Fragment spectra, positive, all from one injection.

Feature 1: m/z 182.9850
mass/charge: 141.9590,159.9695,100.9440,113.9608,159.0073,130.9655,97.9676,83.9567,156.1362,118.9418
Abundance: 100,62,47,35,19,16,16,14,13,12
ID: Reads as inorganic or metal-containing ion. This scan alone may not settle the call. (p = 0.78). RT = 0.6 min

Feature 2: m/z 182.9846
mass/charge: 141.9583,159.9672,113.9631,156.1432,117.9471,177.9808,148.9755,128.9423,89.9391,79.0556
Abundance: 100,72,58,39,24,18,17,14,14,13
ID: Reads as inorganic or metal-containing ion. This scan alone may not settle the call. (p = 0.77). RT = 0.6 min

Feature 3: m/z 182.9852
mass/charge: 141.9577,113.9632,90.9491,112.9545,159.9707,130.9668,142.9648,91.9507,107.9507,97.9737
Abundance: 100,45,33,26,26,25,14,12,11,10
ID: Reads as inorganic or metal-containing ion. This scan alone may not settle the call. (p = 0.78). RT = 0.7 min

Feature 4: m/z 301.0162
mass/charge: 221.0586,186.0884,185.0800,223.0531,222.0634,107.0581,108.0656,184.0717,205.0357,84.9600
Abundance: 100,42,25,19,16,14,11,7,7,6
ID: Losses from the precursor: SO3 to 221.0586. No confident formula. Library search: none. RT = 0.7 min

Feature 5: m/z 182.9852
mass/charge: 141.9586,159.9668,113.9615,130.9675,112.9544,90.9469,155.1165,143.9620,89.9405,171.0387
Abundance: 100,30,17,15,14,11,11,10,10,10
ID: Reads as inorganic or metal-containing ion. This scan alone may not settle the call. (p = 0.78). RT = 0.7 min

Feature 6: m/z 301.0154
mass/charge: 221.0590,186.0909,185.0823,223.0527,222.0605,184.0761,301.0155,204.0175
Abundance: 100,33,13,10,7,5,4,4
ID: Losses from the precursor: SO3 to 221.0590. Candidate ion formulas, none certain: C10H10ClN4O3S+, score 0.13. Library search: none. RT = 0.7 min

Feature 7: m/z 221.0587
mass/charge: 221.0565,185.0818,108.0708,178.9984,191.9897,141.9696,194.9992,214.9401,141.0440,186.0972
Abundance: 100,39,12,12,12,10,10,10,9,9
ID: Ion formula probably C10H10ClN4+. RT = 0.7 min

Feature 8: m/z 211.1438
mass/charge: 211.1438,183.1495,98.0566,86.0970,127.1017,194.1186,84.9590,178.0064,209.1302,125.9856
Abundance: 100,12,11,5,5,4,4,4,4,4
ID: [M+H]+ of C11H18N2O2; a weak lead is Cyclo(proline-leucine), CC(C)CC1NC(=O)C2CCCN2C1=O or something close to it. RT = 0.9 min

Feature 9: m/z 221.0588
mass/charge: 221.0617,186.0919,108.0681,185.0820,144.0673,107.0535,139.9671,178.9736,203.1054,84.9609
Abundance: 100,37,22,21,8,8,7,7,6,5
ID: Losses from the precursor: HCl to 185.0820. No confident formula. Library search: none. RT = 0.9 min

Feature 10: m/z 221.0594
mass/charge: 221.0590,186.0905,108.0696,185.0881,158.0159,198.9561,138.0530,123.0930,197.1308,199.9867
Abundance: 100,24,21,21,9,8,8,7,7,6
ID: Ion formula probably C10H10ClN4+. This scan alone may not settle the call. RT = 0.9 min

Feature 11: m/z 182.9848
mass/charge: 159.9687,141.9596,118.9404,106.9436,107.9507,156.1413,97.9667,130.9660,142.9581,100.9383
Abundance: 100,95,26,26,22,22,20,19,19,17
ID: Reads as inorganic or metal-containing ion. This scan alone may not settle the call. (p = 0.78). RT = 1.0 min

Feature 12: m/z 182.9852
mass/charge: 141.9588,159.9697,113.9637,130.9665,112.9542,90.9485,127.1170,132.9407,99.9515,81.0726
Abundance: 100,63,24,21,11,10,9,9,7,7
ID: Reads as inorganic or metal-containing ion. (p = 0.80). RT = 1.0 min

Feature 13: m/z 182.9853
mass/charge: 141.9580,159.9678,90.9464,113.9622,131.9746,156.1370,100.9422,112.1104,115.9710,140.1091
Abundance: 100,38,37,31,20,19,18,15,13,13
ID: Reads as inorganic or metal-containing ion. This scan alone may not settle the call. (p = 0.78). RT = 1.0 min

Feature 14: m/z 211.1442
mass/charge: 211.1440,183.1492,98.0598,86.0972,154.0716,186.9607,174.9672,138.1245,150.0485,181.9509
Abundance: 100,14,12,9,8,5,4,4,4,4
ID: [M+H]+ of C11H18N2O2; a weak lead is Cyclo(proline-leucine), CC(C)CC1NC(=O)C2CCCN2C1=O or something close to it. RT = 1.0 min

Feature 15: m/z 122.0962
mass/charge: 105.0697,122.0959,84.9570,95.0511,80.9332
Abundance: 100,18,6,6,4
annotation: C8H9+ loss of NH3,C8H12N+ precursor,-,-,-
ID: Ion formula probably C8H12N+. This scan alone may not settle the call. (p = 0.89). RT = 1.0 min

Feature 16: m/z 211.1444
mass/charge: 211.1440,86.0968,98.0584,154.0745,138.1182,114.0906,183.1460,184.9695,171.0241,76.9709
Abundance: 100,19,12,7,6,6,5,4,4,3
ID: [M+H]+ of C11H18N2O2; a weak lead is Cyclo(proline-leucine), CC(C)CC1NC(=O)C2CCCN2C1=O or something close to it. RT = 1.0 min

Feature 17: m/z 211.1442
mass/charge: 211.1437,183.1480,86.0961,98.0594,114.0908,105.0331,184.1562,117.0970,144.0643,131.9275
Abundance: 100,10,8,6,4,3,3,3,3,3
annotation: C11H19N2O2+ precursor,C10H19N2O+ loss of CO,C5H12N+ loss of C6H7NO2,C5H8NO+ loss of C6H11NO,C6H12NO+ loss of C5H7NO,C7H5O+ loss of C4H14N2O,-,-,-,-
ID: [M+H]+ of C11H18N2O2; a weak lead is Cyclo(proline-leucine), CC(C)CC1NC(=O)C2CCCN2C1=O or something close to it. Likely class: Carboxylic acids and derivatives. (p = 0.61). RT = 1.1 min.
Chance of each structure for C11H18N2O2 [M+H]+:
- 0.44 Cyclo(proline-leucine), CC(C)CC1NC(=O)C2CCCN2C1=O
- 0.09 CCCCC1NC(=O)C2CCCN2C1=O
- 0.47 other

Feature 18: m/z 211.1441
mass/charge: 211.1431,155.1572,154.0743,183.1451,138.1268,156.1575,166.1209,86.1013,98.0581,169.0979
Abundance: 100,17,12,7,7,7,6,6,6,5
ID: The ion is C11H19N2O2+. RT = 1.1 min

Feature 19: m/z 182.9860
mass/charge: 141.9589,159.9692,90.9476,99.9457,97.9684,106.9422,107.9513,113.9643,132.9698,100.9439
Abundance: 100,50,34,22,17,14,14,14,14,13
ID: Reads as inorganic or metal-containing ion. This scan alone may not settle the call. (p = 0.67). RT = 1.1 min

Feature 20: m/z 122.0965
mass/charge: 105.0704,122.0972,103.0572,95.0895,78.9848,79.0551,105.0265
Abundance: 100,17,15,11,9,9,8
annotation: C8H9+ loss of NH3,C8H12N+ precursor,-,-,-,C6H7+ loss of C2H5N,-
ID: The ion is C8H12N+. This scan alone may not settle the call. (p = 0.95). RT = 1.1 min

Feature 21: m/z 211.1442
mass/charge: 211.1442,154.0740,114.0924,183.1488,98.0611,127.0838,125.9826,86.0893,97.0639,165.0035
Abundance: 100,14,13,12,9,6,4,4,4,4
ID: Cyclo(proline-leucine), CC(C)CC1NC(=O)C2CCCN2C1=O or a close isomer (C11H18N2O2, [M+H]+). RT = 1.1 min

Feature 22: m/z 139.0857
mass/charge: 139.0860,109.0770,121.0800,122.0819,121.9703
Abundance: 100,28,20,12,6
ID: Ion C7H11N2O+, likely [M+H]+ of C7H10N2O; structure open. RT = 1.1 min

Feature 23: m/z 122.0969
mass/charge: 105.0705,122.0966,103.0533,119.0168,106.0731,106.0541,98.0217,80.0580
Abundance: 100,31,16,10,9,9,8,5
annotation: C8H9+ loss of NH3,C8H12N+ precursor,-,-,-,-,-,-
ID: The ion is C8H12N+. Likely class: Benzene and substituted derivatives. This scan alone may not settle the call. (p = 0.94). RT = 1.2 min

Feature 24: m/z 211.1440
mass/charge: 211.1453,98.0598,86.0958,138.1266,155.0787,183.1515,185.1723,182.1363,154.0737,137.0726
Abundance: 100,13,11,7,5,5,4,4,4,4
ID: [M+H]+ of C11H18N2O2; a weak lead is Cyclo(proline-leucine), CC(C)CC1NC(=O)C2CCCN2C1=O or something close to it. RT = 1.2 min

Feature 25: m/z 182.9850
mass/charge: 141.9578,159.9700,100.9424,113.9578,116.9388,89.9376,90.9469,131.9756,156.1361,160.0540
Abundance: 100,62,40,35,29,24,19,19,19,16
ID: Reads as inorganic or metal-containing ion. This scan alone may not settle the call. (p = 0.78). RT = 1.2 min

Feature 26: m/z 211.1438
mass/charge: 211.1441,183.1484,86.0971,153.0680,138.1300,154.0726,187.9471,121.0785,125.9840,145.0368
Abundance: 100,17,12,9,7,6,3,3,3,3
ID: Ion C11H19N2O2+, likely [M+H]+ of C11H18N2O2; structure open. RT = 1.2 min

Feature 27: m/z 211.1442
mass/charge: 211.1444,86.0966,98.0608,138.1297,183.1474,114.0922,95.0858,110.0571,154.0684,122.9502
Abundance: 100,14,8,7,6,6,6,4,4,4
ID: [M+H]+ of C11H18N2O2; a weak lead is Cyclo(proline-leucine), CC(C)CC1NC(=O)C2CCCN2C1=O or something close to it. RT = 1.2 min

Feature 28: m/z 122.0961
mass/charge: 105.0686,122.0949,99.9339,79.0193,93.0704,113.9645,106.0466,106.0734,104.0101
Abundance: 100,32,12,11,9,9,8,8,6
annotation: C8H9+ loss of NH3,C8H12N+ precursor,-,-,C7H9+ loss of CH3N,-,-,-,-
ID: The ion is C8H12N+. This scan alone may not settle the call. (p = 0.98). RT = 1.2 min

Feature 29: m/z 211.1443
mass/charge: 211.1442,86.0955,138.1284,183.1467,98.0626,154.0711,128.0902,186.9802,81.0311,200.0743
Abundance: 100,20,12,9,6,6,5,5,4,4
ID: Ion C11H19N2O2+, likely [M+H]+ of C11H18N2O2; structure open. RT = 1.3 min

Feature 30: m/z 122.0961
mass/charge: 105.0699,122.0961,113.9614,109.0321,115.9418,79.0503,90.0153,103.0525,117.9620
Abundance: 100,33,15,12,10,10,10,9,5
annotation: C8H9+ loss of NH3,C8H12N+ precursor,-,-,-,-,-,-,-
ID: The ion is C8H12N+. Likely class: Benzene and substituted derivatives. This scan alone may not settle the call. (p = 0.98). RT = 1.3 min

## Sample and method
Instrument: maXis
Study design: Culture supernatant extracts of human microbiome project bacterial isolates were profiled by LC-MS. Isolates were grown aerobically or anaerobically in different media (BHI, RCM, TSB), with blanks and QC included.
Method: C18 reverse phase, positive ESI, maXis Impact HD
Run type: blank
Study: HMP cultures full set
